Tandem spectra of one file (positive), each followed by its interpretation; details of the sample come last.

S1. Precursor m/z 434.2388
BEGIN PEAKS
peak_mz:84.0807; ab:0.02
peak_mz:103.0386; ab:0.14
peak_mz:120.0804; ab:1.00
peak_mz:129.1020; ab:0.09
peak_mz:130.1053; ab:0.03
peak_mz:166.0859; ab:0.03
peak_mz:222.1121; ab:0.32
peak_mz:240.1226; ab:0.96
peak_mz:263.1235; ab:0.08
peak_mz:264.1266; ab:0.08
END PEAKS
Fragments with one fitting formula: 129.1020 C6H13N2O+, 120.0804 C8H10N+, 103.0386 C4H7O3+. Commonly read as 120.0804 (phenylalanine immonium), though other structures fit. It comes off at 1.6 min.

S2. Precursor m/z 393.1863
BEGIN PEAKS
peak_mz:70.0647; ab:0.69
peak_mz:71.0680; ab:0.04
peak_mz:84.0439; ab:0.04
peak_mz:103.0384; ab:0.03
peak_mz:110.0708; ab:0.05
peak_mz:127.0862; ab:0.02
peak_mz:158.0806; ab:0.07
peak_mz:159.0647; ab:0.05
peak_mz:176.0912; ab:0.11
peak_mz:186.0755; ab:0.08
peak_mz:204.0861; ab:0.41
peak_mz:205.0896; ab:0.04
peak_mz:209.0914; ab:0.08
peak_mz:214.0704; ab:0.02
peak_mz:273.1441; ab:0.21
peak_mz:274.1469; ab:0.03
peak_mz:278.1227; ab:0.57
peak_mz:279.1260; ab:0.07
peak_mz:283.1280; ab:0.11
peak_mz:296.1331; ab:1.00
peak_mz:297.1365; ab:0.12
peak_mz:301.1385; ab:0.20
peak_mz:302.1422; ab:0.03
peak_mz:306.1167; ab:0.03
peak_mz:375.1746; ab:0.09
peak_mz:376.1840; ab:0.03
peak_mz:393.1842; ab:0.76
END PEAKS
Formula candidates: C16H29N2O9+ (score 0.74, explains 82%). The first would be C16H28N2O9 as [M+H]+. If C16H29N2O9+: peaks explained: 375.1746 C16H27N2O8+, 301.1385 C13H21N2O6+, 296.1331 C11H22NO8+, 283.1280 C13H19N2O5+, 278.1227 C11H20NO7+, 273.1441 C12H21N2O5+, 209.0914 C10H13N2O3+, 204.0861 C8H14NO5+, 186.0755 C8H12NO4+, 176.0912 C7H14NO4+, 159.0647 C7H11O4+, 158.0806 C7H12NO3+, 70.0647 C4H8N+. It comes off at 0.8 min.

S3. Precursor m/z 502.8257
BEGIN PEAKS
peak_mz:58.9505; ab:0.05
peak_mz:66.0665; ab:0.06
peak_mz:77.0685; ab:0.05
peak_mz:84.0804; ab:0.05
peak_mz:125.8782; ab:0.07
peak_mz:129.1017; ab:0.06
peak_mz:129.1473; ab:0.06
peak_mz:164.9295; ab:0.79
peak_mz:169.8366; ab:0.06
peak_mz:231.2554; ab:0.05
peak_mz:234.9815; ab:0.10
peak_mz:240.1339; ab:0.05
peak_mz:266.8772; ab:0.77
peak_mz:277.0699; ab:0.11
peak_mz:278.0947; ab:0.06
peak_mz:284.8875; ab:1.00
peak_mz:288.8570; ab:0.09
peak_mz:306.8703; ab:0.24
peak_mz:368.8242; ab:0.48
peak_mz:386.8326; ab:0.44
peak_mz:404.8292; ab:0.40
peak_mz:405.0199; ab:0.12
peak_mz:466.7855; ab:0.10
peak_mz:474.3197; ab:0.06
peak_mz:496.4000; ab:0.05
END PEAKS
Likely inorganic or metal-containing ion. It comes off at 0.6 min.

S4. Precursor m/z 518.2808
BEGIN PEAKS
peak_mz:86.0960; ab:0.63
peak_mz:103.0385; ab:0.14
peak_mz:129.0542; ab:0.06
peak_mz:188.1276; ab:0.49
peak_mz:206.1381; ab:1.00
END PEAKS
Formula candidates: C21H44NO13+ (score 0.67, explains 100%). If C21H44NO13+: peaks explained: 206.1381 C9H20NO4+, 188.1276 C9H18NO3+, 129.0542 C6H9O3+, 103.0385 C4H7O3+. It comes off at 1.1 min.

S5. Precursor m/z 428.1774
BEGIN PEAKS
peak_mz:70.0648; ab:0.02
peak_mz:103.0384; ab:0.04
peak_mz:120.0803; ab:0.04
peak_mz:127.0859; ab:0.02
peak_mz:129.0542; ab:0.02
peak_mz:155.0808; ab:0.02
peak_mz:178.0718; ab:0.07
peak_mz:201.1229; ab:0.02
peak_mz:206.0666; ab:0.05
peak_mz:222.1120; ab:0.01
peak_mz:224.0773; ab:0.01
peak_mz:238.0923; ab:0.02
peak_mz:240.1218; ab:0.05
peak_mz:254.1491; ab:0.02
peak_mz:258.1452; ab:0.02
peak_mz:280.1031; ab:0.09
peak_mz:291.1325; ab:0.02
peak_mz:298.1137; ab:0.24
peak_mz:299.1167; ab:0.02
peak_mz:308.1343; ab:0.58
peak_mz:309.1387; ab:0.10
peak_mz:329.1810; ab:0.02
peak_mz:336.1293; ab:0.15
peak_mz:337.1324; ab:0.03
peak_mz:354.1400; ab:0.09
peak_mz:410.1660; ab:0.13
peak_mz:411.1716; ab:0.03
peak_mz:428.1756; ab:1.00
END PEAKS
Mass differences fit H2O to 410.1660. Fragments with one fitting formula: 120.0803 C8H10N+, 103.0384 C4H7O3+. It comes off at 2.5 min.

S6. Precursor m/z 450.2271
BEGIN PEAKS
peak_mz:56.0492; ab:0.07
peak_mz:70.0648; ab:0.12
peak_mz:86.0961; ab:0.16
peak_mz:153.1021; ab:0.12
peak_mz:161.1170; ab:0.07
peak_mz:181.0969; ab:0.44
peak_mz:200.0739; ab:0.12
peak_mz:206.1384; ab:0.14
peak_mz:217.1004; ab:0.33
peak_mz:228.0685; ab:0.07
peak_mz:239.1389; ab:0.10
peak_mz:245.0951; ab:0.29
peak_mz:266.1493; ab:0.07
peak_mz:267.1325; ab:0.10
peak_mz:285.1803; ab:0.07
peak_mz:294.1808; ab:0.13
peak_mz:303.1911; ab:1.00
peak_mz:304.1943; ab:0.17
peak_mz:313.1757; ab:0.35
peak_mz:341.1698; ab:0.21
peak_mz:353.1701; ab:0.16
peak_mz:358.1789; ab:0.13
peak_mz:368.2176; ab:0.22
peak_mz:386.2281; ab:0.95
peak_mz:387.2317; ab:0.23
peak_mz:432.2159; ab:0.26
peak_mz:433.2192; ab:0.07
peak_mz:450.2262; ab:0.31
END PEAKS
Mass differences fit H2O to 432.2159. Fragments with one fitting formula: 161.1170 C8H17O3+, 153.1021 C8H13N2O+, 86.0961 C5H12N+, 70.0648 C4H8N+, 56.0492 C3H6N+. Commonly read as 86.0961 (leucine or isoleucine immonium), though other structures fit. Formula candidates: C19H36N3O7S+ (score 0.29, explains 91%). It comes off at 2.3 min.

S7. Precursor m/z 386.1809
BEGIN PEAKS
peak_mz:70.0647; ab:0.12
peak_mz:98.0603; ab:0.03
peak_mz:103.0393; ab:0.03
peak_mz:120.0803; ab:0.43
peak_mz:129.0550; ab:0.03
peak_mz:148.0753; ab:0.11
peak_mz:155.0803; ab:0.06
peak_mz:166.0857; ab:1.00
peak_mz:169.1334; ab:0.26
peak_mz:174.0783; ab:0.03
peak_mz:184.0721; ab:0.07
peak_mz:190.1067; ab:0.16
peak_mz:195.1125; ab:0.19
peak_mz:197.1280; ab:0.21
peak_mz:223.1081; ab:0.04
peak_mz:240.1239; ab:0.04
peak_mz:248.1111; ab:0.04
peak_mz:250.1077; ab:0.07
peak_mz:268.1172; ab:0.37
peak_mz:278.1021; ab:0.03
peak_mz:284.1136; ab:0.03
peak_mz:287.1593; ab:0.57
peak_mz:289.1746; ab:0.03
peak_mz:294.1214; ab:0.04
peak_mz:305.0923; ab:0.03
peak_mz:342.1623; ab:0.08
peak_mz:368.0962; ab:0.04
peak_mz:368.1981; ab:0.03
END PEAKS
Fragments with one fitting formula: 169.1334 C9H17N2O+, 166.0857 C9H12NO2+, 120.0803 C8H10N+, 70.0647 C4H8N+. Commonly read as 120.0803 (phenylalanine immonium), though other structures fit. It comes off at 1.3 min.

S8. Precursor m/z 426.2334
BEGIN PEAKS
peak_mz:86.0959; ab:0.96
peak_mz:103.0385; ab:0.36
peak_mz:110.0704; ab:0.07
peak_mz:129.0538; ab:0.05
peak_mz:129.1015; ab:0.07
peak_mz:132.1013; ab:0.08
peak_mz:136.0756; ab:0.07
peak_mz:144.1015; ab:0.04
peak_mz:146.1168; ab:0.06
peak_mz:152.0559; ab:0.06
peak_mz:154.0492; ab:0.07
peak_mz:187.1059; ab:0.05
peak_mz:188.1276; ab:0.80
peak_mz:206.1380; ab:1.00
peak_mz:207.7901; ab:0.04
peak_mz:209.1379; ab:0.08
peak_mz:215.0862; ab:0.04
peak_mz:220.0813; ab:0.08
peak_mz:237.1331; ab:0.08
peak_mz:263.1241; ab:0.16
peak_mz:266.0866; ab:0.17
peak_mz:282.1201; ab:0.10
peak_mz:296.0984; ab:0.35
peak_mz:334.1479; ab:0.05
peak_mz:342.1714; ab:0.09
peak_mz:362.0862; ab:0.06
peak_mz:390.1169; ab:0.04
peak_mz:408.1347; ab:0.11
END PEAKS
Fragments with one fitting formula: 154.0492 C7H8NO3+, 146.1168 C7H16NO2+, 136.0756 C8H10NO+, 132.1013 C6H14NO2+, 129.1015 C6H13N2O+, 129.0538 C6H9O3+, 110.0704 C5H8N3+, 103.0385 C4H7O3+, 86.0959 C5H12N+. Commonly read as 86.0959 (leucine or isoleucine immonium), though other structures fit. It comes off at 1.1 min.

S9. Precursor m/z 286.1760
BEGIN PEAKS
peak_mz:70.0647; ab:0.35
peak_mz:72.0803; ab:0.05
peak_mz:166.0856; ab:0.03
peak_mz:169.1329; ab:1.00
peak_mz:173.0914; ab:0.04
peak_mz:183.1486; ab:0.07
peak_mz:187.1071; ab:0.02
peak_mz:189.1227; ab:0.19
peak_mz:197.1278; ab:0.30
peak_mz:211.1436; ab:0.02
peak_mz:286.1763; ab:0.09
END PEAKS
Tentatively Pro-Val-Ala, CC(NC(=O)C(NC(=O)C1CCCN1)C(C)C)C(=O)O or a related isomer (C13H23N3O4, [M+H]+). It comes off at 1.5 min.
Chance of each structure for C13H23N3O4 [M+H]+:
  Pro-Val-Ala, CC(NC(=O)C(NC(=O)C1CCCN1)C(C)C)C(=O)O: 0.66
  something else: 0.34
Peak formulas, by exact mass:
  m/z 286.1763 precursor
  m/z 197.1278 C10H17N2O2+ (loss of C3H7NO2)
  m/z 189.1227 C8H17N2O3+ (loss of C5H7NO)
  m/z 183.1486 C10H19N2O+
  m/z 173.0914 C7H13N2O3+
  m/z 169.1329 C9H17N2O+
  m/z 72.0803 C4H10N+
  m/z 70.0647 C4H8N+

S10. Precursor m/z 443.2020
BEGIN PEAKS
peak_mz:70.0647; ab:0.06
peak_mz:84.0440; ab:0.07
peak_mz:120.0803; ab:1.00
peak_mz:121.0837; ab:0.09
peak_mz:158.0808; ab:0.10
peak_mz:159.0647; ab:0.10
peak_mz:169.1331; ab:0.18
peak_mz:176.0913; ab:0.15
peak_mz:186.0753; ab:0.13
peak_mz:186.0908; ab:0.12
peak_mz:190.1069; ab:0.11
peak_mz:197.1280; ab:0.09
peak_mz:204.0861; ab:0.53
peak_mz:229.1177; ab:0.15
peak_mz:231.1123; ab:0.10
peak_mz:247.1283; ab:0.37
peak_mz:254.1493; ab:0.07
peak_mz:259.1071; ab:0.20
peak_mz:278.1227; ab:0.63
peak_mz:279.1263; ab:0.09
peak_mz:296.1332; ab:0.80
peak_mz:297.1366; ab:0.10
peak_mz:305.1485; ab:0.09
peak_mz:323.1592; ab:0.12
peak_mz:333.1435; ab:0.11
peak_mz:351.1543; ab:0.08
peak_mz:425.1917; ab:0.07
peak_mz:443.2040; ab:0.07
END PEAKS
Likely formula C20H30N2O9 ([M+H]+, ion C20H31N2O9+). Likely class: Carboxylic acids and derivatives. It comes off at 2.1 min.
Chance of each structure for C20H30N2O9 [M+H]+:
  NC(Cc1ccccc1)C(=O)NC(CCC(=O)OCC(O)CO)C(=O)OCC(O)CO (in silico): 0.16
  something else: 0.84
Peak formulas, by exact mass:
  m/z 443.2040 precursor
  m/z 351.1543 C17H23N2O6+ (loss of C3H8O3)
  m/z 333.1435 C17H21N2O5+
  m/z 323.1592 C16H23N2O5+
  m/z 305.1485 C16H21N2O4+
  m/z 296.1332 C11H22NO8+
  m/z 278.1227 C11H20NO7+
  m/z 247.1283 C10H19N2O5+
  m/z 231.1123 C13H15N2O2+
  m/z 229.1177 C10H17N2O4+
  m/z 204.0861 C8H14NO5+
  m/z 197.1280 C10H17N2O2+
  m/z 190.1069 C8H16NO4+
  m/z 186.0908 C12H12NO+
  m/z 186.0753 C8H12NO4+
  m/z 176.0913 C7H14NO4+
  m/z 169.1331 C9H17N2O+
  m/z 159.0647 C7H11O4+
  m/z 158.0808 C7H12NO3+
  m/z 120.0803 C8H10N+
  m/z 84.0440 C4H6NO+
  m/z 70.0647 C4H8N+

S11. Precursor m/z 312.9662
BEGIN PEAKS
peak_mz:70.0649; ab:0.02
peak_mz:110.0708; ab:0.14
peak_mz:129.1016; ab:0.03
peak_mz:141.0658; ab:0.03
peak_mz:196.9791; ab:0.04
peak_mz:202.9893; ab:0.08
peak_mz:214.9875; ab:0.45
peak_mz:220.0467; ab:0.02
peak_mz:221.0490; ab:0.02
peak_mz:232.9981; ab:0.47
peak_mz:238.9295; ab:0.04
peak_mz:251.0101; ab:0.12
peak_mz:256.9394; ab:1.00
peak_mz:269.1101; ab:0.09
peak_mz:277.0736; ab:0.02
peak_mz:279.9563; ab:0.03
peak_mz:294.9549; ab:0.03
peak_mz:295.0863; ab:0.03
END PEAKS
Mass differences fit HPO3 to 232.9981, H3PO4 to 214.9875. Fragments with one fitting formula: 110.0708 C5H8N3+. It comes off at 0.8 min.

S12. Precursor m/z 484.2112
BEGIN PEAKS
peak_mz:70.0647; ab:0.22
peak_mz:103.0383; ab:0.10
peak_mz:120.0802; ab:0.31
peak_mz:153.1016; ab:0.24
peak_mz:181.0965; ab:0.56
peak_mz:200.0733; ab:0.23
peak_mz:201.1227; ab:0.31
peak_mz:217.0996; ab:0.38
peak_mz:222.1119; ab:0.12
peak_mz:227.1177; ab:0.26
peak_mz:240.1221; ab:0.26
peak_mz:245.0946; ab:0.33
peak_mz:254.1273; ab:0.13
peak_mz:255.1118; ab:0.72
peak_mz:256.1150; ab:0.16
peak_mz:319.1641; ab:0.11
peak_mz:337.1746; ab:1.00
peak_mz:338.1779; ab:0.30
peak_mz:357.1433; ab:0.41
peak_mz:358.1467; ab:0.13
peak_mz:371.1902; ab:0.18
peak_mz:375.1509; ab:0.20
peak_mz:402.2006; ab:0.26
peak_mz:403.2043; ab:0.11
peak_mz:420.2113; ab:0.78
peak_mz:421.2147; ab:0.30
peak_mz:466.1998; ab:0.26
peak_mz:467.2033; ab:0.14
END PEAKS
Likely formula C22H33N3O7S ([M+H]+, ion C22H34N3O7S+). Likely class: Carboxylic acids and derivatives. It comes off at 2.9 min.
Peak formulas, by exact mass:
  m/z 466.1998 C22H32N3O6S+ (loss of H2O)
  m/z 420.2113 C21H30N3O6+ (loss of CH4OS)
  m/z 402.2006 C21H28N3O5+ (loss of CH6O2S)
  m/z 357.1433 C19H21N2O5+
  m/z 337.1746 C17H25N2O5+
  m/z 319.1641 C17H23N2O4+
  m/z 255.1118 C15H15N2O2+
  m/z 254.1273 C15H16N3O+
  m/z 240.1221 C12H18NO4+
  m/z 227.1177 C14H15N2O+
  m/z 222.1119 C12H16NO3+
  m/z 201.1227 C9H17N2O3+
  m/z 200.0733 C9H14NO2S+
  m/z 181.0965 C9H13N2O2+
  m/z 153.1016 C8H13N2O+
  m/z 120.0802 C8H10N+
  m/z 103.0383 C4H7O3+
  m/z 70.0647 C4H8N+

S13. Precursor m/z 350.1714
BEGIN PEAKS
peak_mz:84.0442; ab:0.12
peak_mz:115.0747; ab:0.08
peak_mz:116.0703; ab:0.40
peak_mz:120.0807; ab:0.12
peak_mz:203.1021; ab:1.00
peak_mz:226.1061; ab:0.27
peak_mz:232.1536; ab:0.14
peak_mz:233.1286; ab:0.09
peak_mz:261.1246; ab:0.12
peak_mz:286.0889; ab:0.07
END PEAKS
Ion formula probably C17H24N3O5+. Another ion of the same compound would help confirm this. It comes off at 2.8 min.
Peak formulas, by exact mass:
  m/z 261.1246 C17H15N3+•
  m/z 226.1061 C11H16NO4+
  m/z 203.1021 C8H15N2O4+
  m/z 120.0807 C8H10N+
  m/z 116.0703 C5H10NO2+
  m/z 115.0747 C6H11O2+
  m/z 84.0442 C4H6NO+

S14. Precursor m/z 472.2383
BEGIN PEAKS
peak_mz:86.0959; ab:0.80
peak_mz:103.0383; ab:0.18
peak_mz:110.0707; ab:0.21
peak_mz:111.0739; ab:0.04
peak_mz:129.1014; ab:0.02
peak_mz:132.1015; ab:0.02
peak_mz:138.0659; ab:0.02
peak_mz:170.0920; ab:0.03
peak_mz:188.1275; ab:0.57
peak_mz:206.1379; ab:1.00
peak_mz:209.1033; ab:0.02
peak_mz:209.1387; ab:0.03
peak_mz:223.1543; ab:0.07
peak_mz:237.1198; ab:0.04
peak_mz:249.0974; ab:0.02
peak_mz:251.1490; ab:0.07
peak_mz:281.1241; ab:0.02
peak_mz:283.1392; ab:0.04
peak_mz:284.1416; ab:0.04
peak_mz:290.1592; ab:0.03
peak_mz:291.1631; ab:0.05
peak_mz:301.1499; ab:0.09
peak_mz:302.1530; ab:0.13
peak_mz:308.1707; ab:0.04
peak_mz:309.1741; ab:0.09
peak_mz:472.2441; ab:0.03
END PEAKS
Fragments with one fitting formula: 110.0707 C5H8N3+, 103.0383 C4H7O3+, 86.0959 C5H12N+. Commonly read as 110.0707 (histidine immonium), 86.0959 (leucine or isoleucine immonium), though other structures fit. It comes off at 1.0 min.

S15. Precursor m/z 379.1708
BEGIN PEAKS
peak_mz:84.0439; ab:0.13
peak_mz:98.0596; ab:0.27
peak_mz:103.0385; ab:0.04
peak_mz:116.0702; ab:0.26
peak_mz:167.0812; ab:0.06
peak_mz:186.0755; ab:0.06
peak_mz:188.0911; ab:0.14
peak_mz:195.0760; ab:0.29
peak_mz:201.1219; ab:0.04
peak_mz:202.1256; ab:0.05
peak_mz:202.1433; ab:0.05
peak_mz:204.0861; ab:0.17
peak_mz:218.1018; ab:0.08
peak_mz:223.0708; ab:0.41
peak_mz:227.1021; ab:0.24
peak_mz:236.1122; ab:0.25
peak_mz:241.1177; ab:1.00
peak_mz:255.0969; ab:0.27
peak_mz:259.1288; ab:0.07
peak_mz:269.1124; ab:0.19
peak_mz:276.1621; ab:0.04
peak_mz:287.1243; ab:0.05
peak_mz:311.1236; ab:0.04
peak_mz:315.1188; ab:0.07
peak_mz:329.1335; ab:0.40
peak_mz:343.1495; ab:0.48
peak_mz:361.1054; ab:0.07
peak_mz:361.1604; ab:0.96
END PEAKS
Ion formula probably C15H27N2O9+. It comes off at 1.5 min.
Peak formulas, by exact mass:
  m/z 343.1495 C15H23N2O7+ (loss of 2 H2O)
  m/z 329.1335 C14H21N2O7+ (loss of CH6O2)
  m/z 311.1236 C14H19N2O6+ (loss of CH8O3)
  m/z 269.1124 C12H17N2O5+
  m/z 241.1177 C11H17N2O4+
  m/z 236.1122 C9H18NO6+
  m/z 227.1021 C10H15N2O4+
  m/z 218.1018 C9H16NO5+
  m/z 204.0861 C8H14NO5+
  m/z 202.1433 C10H20NO3+
  m/z 201.1219 C9H17N2O3+
  m/z 195.0760 C9H11N2O3+
  m/z 188.0911 C8H14NO4+
  m/z 186.0755 C8H12NO4+
  m/z 167.0812 C8H11N2O2+
  m/z 116.0702 C5H10NO2+
  m/z 103.0385 C4H7O3+
  m/z 98.0596 C5H8NO+
  m/z 84.0439 C4H6NO+

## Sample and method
Source given for the study: environmental samples
Acquired on: LTQ Orbitrap Elite
Study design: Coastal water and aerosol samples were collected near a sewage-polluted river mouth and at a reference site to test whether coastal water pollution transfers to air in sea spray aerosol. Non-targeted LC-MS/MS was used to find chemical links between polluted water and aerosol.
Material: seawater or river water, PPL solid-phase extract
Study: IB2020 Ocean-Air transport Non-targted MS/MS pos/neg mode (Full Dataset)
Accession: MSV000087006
